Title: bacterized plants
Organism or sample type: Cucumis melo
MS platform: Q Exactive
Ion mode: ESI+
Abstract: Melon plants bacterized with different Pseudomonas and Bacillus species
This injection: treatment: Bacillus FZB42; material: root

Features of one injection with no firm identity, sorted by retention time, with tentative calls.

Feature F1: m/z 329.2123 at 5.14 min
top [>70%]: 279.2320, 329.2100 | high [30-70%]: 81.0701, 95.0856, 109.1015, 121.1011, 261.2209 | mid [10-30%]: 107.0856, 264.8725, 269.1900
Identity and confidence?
Best ion formula, uncertain: C21H29O3+.
Fragment ions: 81.0701 C6H9+ | 95.0856 C7H11+ | 107.0856 C8H11+ | 109.1015 C8H13+ | 121.1011 C9H13+ | 269.1900 C19H25O+ loss of C2H4O2 | 329.2100 C21H29O3+ precursor

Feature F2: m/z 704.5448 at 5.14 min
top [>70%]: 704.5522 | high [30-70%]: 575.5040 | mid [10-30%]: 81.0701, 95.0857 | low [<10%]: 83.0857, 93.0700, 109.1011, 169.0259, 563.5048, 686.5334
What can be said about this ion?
Tentative formulas, best first: C40H75NNaO7+, score 0.15. Losses from the precursor: H2O to 686.5334, C5H7NO3 to 575.5040. Low-mass fragments fit 109.1011 C8H13+, 95.0857 C7H11+, 83.0857 C6H11+, 81.0701 C6H9+.

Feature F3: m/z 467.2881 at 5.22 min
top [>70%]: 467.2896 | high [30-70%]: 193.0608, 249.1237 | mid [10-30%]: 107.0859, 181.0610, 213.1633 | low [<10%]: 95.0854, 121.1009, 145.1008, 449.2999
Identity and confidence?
Low-mass fragments fit 145.1008 C11H13+, 121.1009 C9H13+, 107.0859 C8H11+, 95.0854 C7H11+.

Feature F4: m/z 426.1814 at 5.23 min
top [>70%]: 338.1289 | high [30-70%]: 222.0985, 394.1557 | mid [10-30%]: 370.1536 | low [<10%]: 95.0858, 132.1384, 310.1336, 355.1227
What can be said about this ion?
Best ion formula, uncertain: C26H24N3O3+.
Fragment ions: 95.0858 C7H11+ | 310.1336 C21H16N3+ | 338.1289 C22H16N3O+ loss of C4H8O2 | 355.1227 C26H15N2+ loss of H9NO3 | 370.1536 C23H20N3O2+ loss of C3H4O | 394.1557 C25H20N3O2+ loss of CH4O

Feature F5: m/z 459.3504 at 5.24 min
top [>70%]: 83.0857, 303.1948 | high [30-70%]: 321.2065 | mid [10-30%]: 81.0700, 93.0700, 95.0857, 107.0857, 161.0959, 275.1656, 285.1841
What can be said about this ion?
Low-mass fragments fit 107.0857 C8H11+, 95.0857 C7H11+, 93.0700 C7H9+, 83.0857 C6H11+, 81.0700 C6H9+.

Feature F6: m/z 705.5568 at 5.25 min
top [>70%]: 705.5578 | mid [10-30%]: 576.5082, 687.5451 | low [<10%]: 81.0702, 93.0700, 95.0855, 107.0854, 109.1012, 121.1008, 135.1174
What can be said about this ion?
Tentative formulas, best first: C38H78N2O7P+, score 0.58. The first would be C38H77N2O7P as [M+H]+. If C38H78N2O7P+: fragment formulas: 687.5451 C38H76N2O6P+, 135.1174 C10H15+, 121.1008 C9H13+, 109.1012 C8H13+, 107.0854 C8H11+, 95.0855 C7H11+, 93.0700 C7H9+, 81.0702 C6H9+. Losses from the precursor: H2O to 687.5451.

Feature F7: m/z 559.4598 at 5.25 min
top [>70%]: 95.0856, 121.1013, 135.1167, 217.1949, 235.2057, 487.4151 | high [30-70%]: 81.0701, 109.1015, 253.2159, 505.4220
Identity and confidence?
Best ion formula, uncertain: C32H63O7+. A better scan would help confirm this.
Fragment ions: 81.0701 C6H9+ | 95.0856 C7H11+ | 109.1015 C8H13+ | 121.1013 C9H13+ | 135.1167 C10H15+ | 217.1949 C16H25+ | 235.2057 C16H27O+ | 253.2159 C16H29O2+ | 487.4151 C32H55O3+ loss of H8O4
Chance of each structure for C32H62O7 [M+H]+: O=C(O)CCCCCCCCC(O)CCCCCCOC(=O)CCCCCCCCC(O)CCCCCCO, p=0.11 | O=C(O)CCCCCCCCC(CCCCCCO)OC(=O)CCCCCCCCC(O)CCCCCCO, p=0.04 | not listed, p=0.85

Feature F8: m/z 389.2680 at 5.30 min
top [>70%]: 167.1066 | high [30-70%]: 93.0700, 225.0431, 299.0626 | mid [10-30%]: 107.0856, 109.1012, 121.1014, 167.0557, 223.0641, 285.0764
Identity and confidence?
Best ion formula, uncertain: C24H37O4+.
Fragment ions: 93.0700 C7H9+ | 107.0856 C8H11+ | 109.1012 C8H13+ | 121.1014 C9H13+ | 167.1066 C10H15O2+
Chance of each structure for C24H36O4 [M+H]+: 3,12-Diketocholanic acid, CC(CCC(=O)O)C1CCC2C3CCC4CC(=O)CCC4(C)C3CC(=O)C12C, p=0.11 | 3beta-Hydroxy-11-oxo-5beta-chol-8-en-24-oic Acid, CC(CCC(=O)O)C1CCC2C3=C(C(=O)CC21C)C1(C)CCC(O)CC1CC3, p=0.04 | not listed, p=0.85

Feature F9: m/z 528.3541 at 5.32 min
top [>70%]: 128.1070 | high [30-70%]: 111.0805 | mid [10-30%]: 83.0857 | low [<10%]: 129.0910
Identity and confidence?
Tentative formulas, best first: C28H50NO8+, score 0.83. If C28H50NO8+: main product ions: 129.0910 C7H13O2+, 128.1070 C7H14NO+, 111.0805 C7H11O+, 83.0857 C6H11+.

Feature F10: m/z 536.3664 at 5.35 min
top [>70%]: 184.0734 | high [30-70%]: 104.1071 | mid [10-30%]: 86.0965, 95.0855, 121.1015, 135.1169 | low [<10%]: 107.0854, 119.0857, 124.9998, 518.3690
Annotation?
Low-mass fragments fit 135.1169 C10H15+, 121.1015 C9H13+, 119.0857 C9H11+, 107.0854 C8H11+, 104.1071 C5H14NO+, 95.0855 C7H11+, 86.0965 C5H12N+. Possible markers: 104.1071 (choline).

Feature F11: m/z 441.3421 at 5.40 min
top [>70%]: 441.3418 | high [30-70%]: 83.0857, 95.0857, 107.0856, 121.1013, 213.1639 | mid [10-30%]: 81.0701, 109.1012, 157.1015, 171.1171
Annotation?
Low-mass fragments fit 171.1171 C13H15+, 157.1015 C12H13+, 121.1013 C9H13+, 109.1012 C8H13+, 107.0856 C8H11+, 95.0857 C7H11+, 83.0857 C6H11+, 81.0701 C6H9+.

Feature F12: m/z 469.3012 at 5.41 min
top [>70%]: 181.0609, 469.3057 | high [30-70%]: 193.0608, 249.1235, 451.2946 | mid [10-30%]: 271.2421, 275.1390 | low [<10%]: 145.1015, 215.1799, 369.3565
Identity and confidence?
Low-mass fragments fit 145.1015 C11H13+.

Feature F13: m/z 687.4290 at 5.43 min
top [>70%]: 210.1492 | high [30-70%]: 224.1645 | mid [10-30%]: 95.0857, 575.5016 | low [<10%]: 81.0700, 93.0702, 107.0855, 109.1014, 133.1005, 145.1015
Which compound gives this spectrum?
Tentative formulas, best first: C31H63N2O14+, score 0.09. Low-mass fragments fit 145.1015 C11H13+, 133.1005 C10H13+, 109.1014 C8H13+, 107.0855 C8H11+, 95.0857 C7H11+, 93.0702 C7H9+, 81.0700 C6H9+.

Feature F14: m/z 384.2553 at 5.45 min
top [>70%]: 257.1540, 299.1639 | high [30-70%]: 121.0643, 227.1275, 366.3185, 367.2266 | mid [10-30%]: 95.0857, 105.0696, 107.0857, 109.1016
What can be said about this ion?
Best ion formula, uncertain: C24H34NO3+. A better scan would help confirm this.
Fragment ions: 95.0857 C7H11+ | 105.0696 C8H9+ | 107.0857 C8H11+ | 109.1016 C8H13+ | 121.0643 C8H9O+ | 257.1540 C17H21O2+ | 299.1639 C19H23O3+ loss of C5H11N | 367.2266 C24H31O3+ loss of NH3

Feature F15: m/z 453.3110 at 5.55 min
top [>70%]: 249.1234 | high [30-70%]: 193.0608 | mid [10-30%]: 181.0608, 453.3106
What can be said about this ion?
Best ion formula, uncertain: C28H41N2O3+.
Fragment ions: 181.0608 C8H9N2O3+ | 193.0608 C9H9N2O3+ | 249.1234 C13H17N2O3+ | 453.3106 C28H41N2O3+ precursor
